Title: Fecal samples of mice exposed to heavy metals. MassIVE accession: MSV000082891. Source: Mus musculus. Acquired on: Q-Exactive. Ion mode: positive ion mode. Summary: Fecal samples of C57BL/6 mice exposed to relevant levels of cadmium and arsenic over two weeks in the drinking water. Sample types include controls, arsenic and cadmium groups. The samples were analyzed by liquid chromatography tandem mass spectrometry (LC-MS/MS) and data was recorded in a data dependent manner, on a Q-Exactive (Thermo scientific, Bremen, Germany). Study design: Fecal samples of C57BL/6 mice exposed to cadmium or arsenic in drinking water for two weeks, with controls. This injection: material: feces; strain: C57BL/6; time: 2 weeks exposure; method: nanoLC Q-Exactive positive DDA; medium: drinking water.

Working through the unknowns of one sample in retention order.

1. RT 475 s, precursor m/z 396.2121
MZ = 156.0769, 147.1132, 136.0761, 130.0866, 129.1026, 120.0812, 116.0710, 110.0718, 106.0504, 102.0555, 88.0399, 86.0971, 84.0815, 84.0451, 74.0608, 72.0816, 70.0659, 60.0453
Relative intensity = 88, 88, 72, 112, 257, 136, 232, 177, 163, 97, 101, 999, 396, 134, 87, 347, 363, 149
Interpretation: Tentative composition C19H30N3O6+. Another ion of the same compound would help confirm this. Estimated probability 0.76.
Peaks:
  m/z 60.0453 C2H6NO+
  m/z 70.0659 C4H8N+
  m/z 72.0816 C4H10N+
  m/z 74.0608 C3H8NO+
  m/z 84.0451 C4H6NO+
  m/z 84.0815 C5H10N+
  m/z 86.0971 C5H12N+
  m/z 88.0399 C3H6NO2+
  m/z 102.0555 C4H8NO2+
  m/z 106.0504 C3H8NO3+
  m/z 110.0718 C5H8N3+
  m/z 116.0710 C5H10NO2+
  m/z 120.0812 C8H10N+
  m/z 129.1026 C6H13N2O+
  m/z 130.0866 C6H12NO2+
  m/z 136.0761 C8H10NO+
  m/z 147.1132 C6H15N2O2+
  m/z 156.0769 C6H10N3O2+

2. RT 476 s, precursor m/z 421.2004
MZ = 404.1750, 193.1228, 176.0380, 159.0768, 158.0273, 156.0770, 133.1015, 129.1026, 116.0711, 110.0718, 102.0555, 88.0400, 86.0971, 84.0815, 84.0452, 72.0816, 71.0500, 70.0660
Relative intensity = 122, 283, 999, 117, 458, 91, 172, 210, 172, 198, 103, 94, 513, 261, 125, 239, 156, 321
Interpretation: Losses from the precursor: NH3 to 404.1750. Candidate ion formulas, none certain: C18H33N2O7S+ (92% of fragment height); C19H29N6O3S+ (100% of fragment height). If C18H33N2O7S+: main product ions: 404.1750 C18H30NO7S+, 193.1228 C12H17O2+, 176.0380 C6H10NO3S+, 159.0768 C6H11N2O3+, 158.0273 C6H8NO2S+, 133.1015 C10H13+, 129.1026 C6H13N2O+, 116.0711 C5H10NO2+, 102.0555 C4H8NO2+, 88.0400 C3H6NO2+, 86.0971 C5H12N+, 84.0815 C5H10N+, 84.0452 C4H6NO+, 72.0816 C4H10N+, 71.0500 C4H7O+, 70.0660 C4H8N+. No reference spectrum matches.

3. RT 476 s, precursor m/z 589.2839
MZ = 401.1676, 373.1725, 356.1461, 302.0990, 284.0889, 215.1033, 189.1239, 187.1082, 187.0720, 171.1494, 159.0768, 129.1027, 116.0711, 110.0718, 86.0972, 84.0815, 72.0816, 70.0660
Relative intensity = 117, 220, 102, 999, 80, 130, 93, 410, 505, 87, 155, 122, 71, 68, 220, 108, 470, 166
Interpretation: Small ions: 159.0768 C6H11N2O3+, 116.0711 C5H10NO2+, 110.0718 C5H8N3+, 86.0972 C5H12N+, 84.0815 C5H10N+, 72.0816 C4H10N+, 70.0660 C4H8N+. Possible markers: 86.0972 (leucine or isoleucine immonium), 70.0660 (proline immonium). No formula scored well. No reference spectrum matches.

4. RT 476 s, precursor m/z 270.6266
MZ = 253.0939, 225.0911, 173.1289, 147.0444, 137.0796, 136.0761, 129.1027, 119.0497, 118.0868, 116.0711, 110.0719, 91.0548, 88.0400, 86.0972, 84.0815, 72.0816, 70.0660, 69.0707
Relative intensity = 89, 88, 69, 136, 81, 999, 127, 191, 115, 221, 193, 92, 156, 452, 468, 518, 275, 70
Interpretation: Small ions: 70.0660 C4H8N+, 69.0707 C5H9+. Possible markers: 70.0660 (proline immonium). No formula scored well. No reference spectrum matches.

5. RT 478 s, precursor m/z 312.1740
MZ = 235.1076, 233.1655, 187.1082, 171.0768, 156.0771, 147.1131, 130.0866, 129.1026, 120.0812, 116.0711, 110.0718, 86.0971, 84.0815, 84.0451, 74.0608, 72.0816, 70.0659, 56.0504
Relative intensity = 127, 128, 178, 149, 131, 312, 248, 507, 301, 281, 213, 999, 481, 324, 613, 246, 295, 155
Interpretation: Small ions: 156.0771 C6H10N3O2+, 147.1131 C6H15N2O2+, 120.0812 C8H10N+, 116.0711 C5H10NO2+, 110.0718 C5H8N3+, 86.0971 C5H12N+, 84.0815 C5H10N+, 84.0451 C4H6NO+, 74.0608 C3H8NO+, 72.0816 C4H10N+, 70.0659 C4H8N+, 56.0504 C3H6N+. Possible markers: 120.0812 (phenylalanine immonium), 110.0718 (histidine immonium), 86.0971 (leucine or isoleucine immonium). Candidate ion formulas, none certain: C15H26N3O2S+ (89% of fragment height). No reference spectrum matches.

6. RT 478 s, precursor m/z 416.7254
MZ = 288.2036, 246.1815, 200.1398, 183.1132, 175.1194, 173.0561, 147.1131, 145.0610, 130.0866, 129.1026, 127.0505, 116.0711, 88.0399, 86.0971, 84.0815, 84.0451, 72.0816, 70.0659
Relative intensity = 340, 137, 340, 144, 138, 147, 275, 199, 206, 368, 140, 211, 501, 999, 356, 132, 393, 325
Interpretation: Small ions: 173.0561 C6H9N2O4+, 147.1131 C6H15N2O2+, 145.0610 C5H9N2O3+, 127.0505 C5H7N2O2+, 116.0711 C5H10NO2+, 88.0399 C3H6NO2+, 86.0971 C5H12N+, 84.0815 C5H10N+, 84.0451 C4H6NO+, 72.0816 C4H10N+, 70.0659 C4H8N+. Possible markers: 86.0971 (leucine or isoleucine immonium), 84.0815 (lysine or pipecolate immonium), 70.0659 (proline immonium). No formula scored well. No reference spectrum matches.

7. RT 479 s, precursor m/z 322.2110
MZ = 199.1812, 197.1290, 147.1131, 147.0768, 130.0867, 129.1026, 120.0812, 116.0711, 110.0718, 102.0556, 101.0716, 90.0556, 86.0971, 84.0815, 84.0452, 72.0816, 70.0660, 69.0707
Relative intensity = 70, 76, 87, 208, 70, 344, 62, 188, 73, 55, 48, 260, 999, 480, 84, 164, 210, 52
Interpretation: Small ions: 147.1131 C6H15N2O2+, 147.0768 C5H11N2O3+, 120.0812 C8H10N+, 116.0711 C5H10NO2+, 110.0718 C5H8N3+, 102.0556 C4H8NO2+, 90.0556 C3H8NO2+, 86.0971 C5H12N+, 84.0815 C5H10N+, 84.0452 C4H6NO+, 72.0816 C4H10N+, 70.0660 C4H8N+, 69.0707 C5H9+. Possible markers: 86.0971 (leucine or isoleucine immonium), 84.0815 (lysine or pipecolate immonium), 70.0660 (proline immonium). No formula scored well. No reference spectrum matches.

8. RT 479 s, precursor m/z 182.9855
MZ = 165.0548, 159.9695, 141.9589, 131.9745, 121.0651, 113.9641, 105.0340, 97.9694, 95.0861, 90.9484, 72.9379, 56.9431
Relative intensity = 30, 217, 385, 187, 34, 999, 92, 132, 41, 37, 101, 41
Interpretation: Likely inorganic or metal-containing ion. Estimated probability 0.80.

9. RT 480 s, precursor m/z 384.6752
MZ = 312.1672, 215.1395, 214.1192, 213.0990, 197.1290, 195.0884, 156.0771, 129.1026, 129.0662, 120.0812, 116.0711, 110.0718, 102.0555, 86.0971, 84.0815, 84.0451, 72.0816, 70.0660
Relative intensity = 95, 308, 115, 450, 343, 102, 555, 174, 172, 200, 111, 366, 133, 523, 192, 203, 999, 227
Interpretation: Small ions: 156.0771 C6H10N3O2+, 129.0662 C5H9N2O2+, 120.0812 C8H10N+, 116.0711 C5H10NO2+, 110.0718 C5H8N3+, 102.0555 C4H8NO2+, 86.0971 C5H12N+, 84.0815 C5H10N+, 84.0451 C4H6NO+, 72.0816 C4H10N+, 70.0660 C4H8N+. Possible markers: 120.0812 (phenylalanine immonium), 110.0718 (histidine immonium), 86.0971 (leucine or isoleucine immonium). No formula scored well. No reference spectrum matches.

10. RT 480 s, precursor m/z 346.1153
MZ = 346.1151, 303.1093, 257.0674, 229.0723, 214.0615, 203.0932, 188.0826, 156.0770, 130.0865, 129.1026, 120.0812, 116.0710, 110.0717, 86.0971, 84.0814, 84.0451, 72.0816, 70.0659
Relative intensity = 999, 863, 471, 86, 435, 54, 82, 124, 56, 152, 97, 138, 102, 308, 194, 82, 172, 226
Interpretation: Losses from the precursor: HNCO to 303.1093. Small ions: 156.0770 C6H10N3O2+, 120.0812 C8H10N+, 116.0710 C5H10NO2+, 110.0717 C5H8N3+, 86.0971 C5H12N+, 84.0814 C5H10N+, 84.0451 C4H6NO+, 72.0816 C4H10N+, 70.0659 C4H8N+. Possible markers: 86.0971 (leucine or isoleucine immonium), 84.0814 (lysine or pipecolate immonium), 70.0659 (proline immonium). Candidate ion formulas, none certain: C15H16N5O5+ (100% of fragment height). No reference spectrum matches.

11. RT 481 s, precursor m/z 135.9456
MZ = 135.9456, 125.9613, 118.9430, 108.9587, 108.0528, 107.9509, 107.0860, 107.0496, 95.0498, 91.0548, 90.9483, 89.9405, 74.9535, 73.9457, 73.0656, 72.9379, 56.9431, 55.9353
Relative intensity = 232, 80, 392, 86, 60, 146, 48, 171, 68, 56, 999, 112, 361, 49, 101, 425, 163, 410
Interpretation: Likely inorganic or metal-containing ion. Estimated probability 0.80.

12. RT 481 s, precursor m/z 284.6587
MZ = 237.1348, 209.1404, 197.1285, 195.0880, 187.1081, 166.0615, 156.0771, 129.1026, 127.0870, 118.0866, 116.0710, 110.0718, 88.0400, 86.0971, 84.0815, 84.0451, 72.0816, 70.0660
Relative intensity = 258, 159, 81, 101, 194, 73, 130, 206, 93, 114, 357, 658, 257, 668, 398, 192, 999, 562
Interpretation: Small ions: 84.0815 C5H10N+, 84.0451 C4H6NO+, 72.0816 C4H10N+, 70.0660 C4H8N+. Possible markers: 84.0815 (lysine or pipecolate immonium), 84.0451 (glutamate or glutamine fragment), 70.0660 (proline immonium). No formula scored well. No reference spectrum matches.

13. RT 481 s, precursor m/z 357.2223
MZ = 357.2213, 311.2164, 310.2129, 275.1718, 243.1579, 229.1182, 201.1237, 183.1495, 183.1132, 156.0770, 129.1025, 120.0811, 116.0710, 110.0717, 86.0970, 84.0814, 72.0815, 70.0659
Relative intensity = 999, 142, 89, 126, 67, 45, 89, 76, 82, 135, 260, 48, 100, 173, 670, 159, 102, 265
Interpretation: Small ions: 156.0770 C6H10N3O2+, 120.0811 C8H10N+, 116.0710 C5H10NO2+, 110.0717 C5H8N3+, 86.0970 C5H12N+, 84.0814 C5H10N+, 72.0815 C4H10N+, 70.0659 C4H8N+. Possible markers: 110.0717 (histidine immonium), 86.0970 (leucine or isoleucine immonium), 84.0814 (lysine or pipecolate immonium). Candidate ion formulas, none certain: C18H33N2O3S+ (75% of fragment height). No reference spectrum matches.

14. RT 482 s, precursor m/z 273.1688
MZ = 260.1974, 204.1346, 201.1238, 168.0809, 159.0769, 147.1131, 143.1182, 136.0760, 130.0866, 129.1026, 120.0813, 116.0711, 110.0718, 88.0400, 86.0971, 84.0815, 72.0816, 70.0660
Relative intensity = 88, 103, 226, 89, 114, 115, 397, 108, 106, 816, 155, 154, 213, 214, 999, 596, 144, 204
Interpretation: Small ions: 120.0813 C8H10N+, 110.0718 C5H8N3+, 86.0971 C5H12N+, 84.0815 C5H10N+, 72.0816 C4H10N+, 70.0660 C4H8N+. Possible markers: 120.0813 (phenylalanine immonium), 110.0718 (histidine immonium), 86.0971 (leucine or isoleucine immonium). No formula scored well. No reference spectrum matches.

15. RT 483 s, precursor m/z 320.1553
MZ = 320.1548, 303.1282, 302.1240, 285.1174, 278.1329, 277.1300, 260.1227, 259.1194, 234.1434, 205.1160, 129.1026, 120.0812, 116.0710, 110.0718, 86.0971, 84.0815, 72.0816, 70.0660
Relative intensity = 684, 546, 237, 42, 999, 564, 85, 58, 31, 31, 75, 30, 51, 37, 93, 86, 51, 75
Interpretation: Small ions: 116.0710 C5H10NO2+, 86.0971 C5H12N+, 84.0815 C5H10N+, 72.0816 C4H10N+, 70.0660 C4H8N+. No formula scored well. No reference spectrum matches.

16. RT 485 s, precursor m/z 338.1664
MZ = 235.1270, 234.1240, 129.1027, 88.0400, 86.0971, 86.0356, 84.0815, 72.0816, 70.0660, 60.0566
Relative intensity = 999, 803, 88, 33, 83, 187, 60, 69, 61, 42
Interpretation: Small ions: 86.0971 C5H12N+, 84.0815 C5H10N+, 72.0816 C4H10N+, 70.0660 C4H8N+. No formula scored well. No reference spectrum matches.

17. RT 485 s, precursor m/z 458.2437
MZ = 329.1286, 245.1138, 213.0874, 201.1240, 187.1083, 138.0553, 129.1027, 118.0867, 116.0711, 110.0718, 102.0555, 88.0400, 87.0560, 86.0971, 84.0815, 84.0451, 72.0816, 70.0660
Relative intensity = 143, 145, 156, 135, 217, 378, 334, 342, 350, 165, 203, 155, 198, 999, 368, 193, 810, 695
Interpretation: Small ions: 118.0867 C5H12NO2+, 116.0711 C5H10NO2+, 110.0718 C5H8N3+, 102.0555 C4H8NO2+, 88.0400 C3H6NO2+, 87.0560 C3H7N2O+, 86.0971 C5H12N+, 84.0815 C5H10N+, 84.0451 C4H6NO+, 72.0816 C4H10N+, 70.0660 C4H8N+. Possible markers: 110.0718 (histidine immonium), 86.0971 (leucine or isoleucine immonium), 84.0815 (lysine or pipecolate immonium). Candidate ion formulas, none certain: C20H36N5O5S+ (100% of fragment height). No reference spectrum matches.

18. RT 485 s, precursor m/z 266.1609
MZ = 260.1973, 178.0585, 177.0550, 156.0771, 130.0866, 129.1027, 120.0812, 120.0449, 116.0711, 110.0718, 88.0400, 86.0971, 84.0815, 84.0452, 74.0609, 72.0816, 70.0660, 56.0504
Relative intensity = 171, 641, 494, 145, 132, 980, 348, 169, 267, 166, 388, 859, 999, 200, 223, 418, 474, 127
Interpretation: Candidate ion formulas, none certain: C12H20N5O2+ (89% of fragment height). If C12H20N5O2+: fragment formulas: 156.0771 C6H10N3O2+, 130.0866 C6H12NO2+, 129.1027 C6H13N2O+, 120.0812 C8H10N+, 120.0449 C7H6NO+, 116.0711 C5H10NO2+, 110.0718 C5H8N3+, 88.0400 C3H6NO2+, 86.0971 C5H12N+, 84.0815 C5H10N+, 84.0452 C4H6NO+, 74.0609 C3H8NO+, 72.0816 C4H10N+, 70.0660 C4H8N+, 56.0504 C3H6N+. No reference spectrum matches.

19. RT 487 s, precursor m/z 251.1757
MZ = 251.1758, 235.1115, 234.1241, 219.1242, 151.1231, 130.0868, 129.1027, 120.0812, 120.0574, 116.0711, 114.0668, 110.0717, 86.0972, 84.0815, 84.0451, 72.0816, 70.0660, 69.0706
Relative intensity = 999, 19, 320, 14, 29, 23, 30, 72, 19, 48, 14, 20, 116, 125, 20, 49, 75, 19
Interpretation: Tentative composition C14H23N2O2+. Estimated probability 0.52.
Peaks:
  m/z 69.0706 C5H9+
  m/z 70.0660 C4H8N+
  m/z 72.0816 C4H10N+
  m/z 84.0451 C4H6NO+
  m/z 84.0815 C5H10N+
  m/z 86.0972 C5H12N+
  m/z 116.0711 C5H10NO2+
  m/z 120.0812 C8H10N+
  m/z 129.1027 C6H13N2O+
  m/z 130.0868 C6H12NO2+
  m/z 151.1231 C9H15N2+
  m/z 251.1758 C14H23N2O2+ precursor

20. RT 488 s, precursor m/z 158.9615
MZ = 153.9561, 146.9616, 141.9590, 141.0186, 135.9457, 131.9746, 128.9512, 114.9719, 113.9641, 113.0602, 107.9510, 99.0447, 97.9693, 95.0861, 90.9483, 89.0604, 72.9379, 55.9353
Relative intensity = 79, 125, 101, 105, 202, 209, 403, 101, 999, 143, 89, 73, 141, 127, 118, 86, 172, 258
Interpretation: Likely inorganic or metal-containing ion. Estimated probability 0.80.

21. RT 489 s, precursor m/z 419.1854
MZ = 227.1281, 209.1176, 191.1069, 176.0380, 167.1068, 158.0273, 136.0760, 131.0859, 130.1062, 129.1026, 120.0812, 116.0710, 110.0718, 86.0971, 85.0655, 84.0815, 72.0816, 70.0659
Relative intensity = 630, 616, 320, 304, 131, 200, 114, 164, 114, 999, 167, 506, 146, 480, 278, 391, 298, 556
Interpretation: Candidate ion formulas, none certain: C18H31N2O7S+ (93% of fragment height). If C18H31N2O7S+: fragments: 227.1281 C12H19O4+, 209.1176 C12H17O3+, 191.1069 C12H15O2+, 176.0380 C6H10NO3S+, 167.1068 C10H15O2+, 158.0273 C6H8NO2S+, 136.0760 C8H10NO+, 131.0859 C10H11+, 129.1026 C6H13N2O+, 120.0812 C8H10N+, 116.0710 C5H10NO2+, 86.0971 C5H12N+, 85.0655 C5H9O+, 84.0815 C5H10N+, 72.0816 C4H10N+, 70.0659 C4H8N+. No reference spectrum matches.

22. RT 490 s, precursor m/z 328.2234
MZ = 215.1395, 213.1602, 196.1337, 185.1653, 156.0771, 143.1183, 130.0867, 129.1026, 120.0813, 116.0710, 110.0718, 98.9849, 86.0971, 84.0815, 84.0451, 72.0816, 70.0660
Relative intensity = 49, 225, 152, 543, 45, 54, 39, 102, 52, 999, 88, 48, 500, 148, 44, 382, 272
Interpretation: [M+H]+ of C16H29N3O4; a weak lead is Leu-Val-Pro, CC(C)CC(N)C(=O)NC(C(=O)N1CCCC1C(=O)O)C(C)C or something close to it. Class: Carboxylic acids and derivatives. Estimated probability 0.52.
Ranked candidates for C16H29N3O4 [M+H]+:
  Ile-Val-Pro, CCC(C)C(N)C(=O)NC(C(=O)N1CCCC1C(=O)O)C(C)C 0.10
  Val-Ile-Pro, CCC(C)C(NC(=O)C(N)C(C)C)C(=O)N1CCCC1C(=O)O 0.08
  Leu-Val-Pro, CC(C)CC(N)C(=O)NC(C(=O)N1CCCC1C(=O)O)C(C)C 0.06
  Val-Leu-Pro, CC(C)CC(NC(=O)C(N)C(C)C)C(=O)N1CCCC1C(=O)O 0.04
  other 0.72
Peaks:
  m/z 70.0660 C4H8N+
  m/z 72.0816 C4H10N+
  m/z 84.0451 C4H6NO+
  m/z 84.0815 C5H10N+
  m/z 86.0971 C5H12N+
  m/z 110.0718 C5H8N3+
  m/z 116.0710 C5H10NO2+
  m/z 120.0813 C8H10N+
  m/z 129.1026 C6H13N2O+
  m/z 143.1183 C7H15N2O+
  m/z 156.0771 C6H10N3O2+
  m/z 185.1653 C10H21N2O+
  m/z 196.1337 C11H18NO2+
  m/z 213.1602 C11H21N2O2+
  m/z 215.1395 C10H19N2O3+

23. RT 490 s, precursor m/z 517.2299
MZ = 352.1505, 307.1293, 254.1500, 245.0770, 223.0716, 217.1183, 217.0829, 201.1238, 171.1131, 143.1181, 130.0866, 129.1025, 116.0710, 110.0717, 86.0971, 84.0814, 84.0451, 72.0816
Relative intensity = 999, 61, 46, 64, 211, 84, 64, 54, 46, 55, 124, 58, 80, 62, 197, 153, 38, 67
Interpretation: Small ions: 116.0710 C5H10NO2+, 110.0717 C5H8N3+, 86.0971 C5H12N+, 84.0814 C5H10N+, 72.0816 C4H10N+. Possible markers: 86.0971 (leucine or isoleucine immonium), 84.0814 (lysine or pipecolate immonium). No formula scored well. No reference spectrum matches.

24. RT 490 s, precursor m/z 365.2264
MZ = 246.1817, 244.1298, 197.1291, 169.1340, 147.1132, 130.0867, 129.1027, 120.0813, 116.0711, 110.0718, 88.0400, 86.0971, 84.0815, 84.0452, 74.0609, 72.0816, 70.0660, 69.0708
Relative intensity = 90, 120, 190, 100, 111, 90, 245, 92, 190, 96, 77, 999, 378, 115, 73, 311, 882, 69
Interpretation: Small ions: 147.1132 C6H15N2O2+, 120.0813 C8H10N+, 116.0711 C5H10NO2+, 110.0718 C5H8N3+, 88.0400 C3H6NO2+, 86.0971 C5H12N+, 84.0815 C5H10N+, 84.0452 C4H6NO+, 74.0609 C3H8NO+, 72.0816 C4H10N+, 70.0660 C4H8N+, 69.0708 C5H9+. Possible markers: 86.0971 (leucine or isoleucine immonium), 84.0815 (lysine or pipecolate immonium), 70.0660 (proline immonium). Candidate ion formulas, none certain: C20H33N2O2S+ (90% of fragment height). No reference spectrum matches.

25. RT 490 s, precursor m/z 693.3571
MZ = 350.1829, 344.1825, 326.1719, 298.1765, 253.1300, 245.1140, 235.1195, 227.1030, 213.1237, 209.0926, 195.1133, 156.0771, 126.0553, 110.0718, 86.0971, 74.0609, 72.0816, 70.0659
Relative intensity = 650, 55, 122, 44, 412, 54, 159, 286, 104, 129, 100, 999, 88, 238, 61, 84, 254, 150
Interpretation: Tentative composition C31H49N8O10+. Estimated probability 0.82.
Peaks:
  m/z 70.0659 C4H8N+
  m/z 72.0816 C4H10N+
  m/z 74.0609 C3H8NO+
  m/z 86.0971 C5H12N+
  m/z 110.0718 C5H8N3+
  m/z 126.0553 C6H8NO2+
  m/z 156.0771 C6H10N3O2+
  m/z 195.1133 C10H15N2O2+
  m/z 209.0926 C10H13N2O3+
  m/z 213.1237 C10H17N2O3+
  m/z 227.1030 C10H15N2O4+
  m/z 245.1140 C10H17N2O5+
  m/z 298.1765 C14H24N3O4+
  m/z 326.1719 C15H24N3O5+
  m/z 344.1825 C15H26N3O6+
